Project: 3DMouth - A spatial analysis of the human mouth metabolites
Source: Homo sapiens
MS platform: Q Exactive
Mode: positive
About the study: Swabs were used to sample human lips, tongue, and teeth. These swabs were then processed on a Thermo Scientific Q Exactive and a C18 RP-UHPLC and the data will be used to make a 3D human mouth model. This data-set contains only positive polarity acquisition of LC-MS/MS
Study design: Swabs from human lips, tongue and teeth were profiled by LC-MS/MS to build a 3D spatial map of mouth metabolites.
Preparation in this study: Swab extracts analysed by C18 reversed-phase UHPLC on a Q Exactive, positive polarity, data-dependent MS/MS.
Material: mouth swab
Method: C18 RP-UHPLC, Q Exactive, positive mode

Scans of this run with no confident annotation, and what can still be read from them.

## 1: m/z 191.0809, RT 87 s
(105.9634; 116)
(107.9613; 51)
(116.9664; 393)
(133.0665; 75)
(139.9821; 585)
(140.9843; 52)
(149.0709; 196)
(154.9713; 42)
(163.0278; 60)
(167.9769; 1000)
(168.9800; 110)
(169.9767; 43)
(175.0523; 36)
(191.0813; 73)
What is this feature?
Reads as inorganic or metal-containing ion. A better scan would help confirm this.

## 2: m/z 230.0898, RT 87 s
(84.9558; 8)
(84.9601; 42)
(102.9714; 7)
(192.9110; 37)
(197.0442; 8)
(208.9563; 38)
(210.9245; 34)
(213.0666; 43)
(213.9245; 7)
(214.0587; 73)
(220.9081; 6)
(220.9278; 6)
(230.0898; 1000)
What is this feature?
Composition C10H13N3NaO2+; not identified further. Another ion of the same compound would help confirm this.

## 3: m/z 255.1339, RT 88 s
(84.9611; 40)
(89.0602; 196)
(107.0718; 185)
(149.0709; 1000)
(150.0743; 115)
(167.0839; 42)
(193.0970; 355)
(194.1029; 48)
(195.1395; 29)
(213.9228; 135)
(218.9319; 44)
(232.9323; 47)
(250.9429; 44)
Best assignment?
Main product ions: 193.0970 C10H13N2O2+, 149.0709 C8H9N2O+, 89.0602 C4H9O2+. Tentatively Cc1ccc(NC(=O)OCCOCCO)cc1N or a related isomer (C12H18N2O4, [M+H]+).
Chance of each structure for C12H18N2O4 [M+H]+: Cc1ccc(NC(=O)OCCOCCO)cc1N (0.39) | Cc1ccc(N)cc1NC(=O)OCCOCCO (0.21) | Cc1c(N)cccc1NC(=O)OCCOCCO (0.15) | something else (0.25)
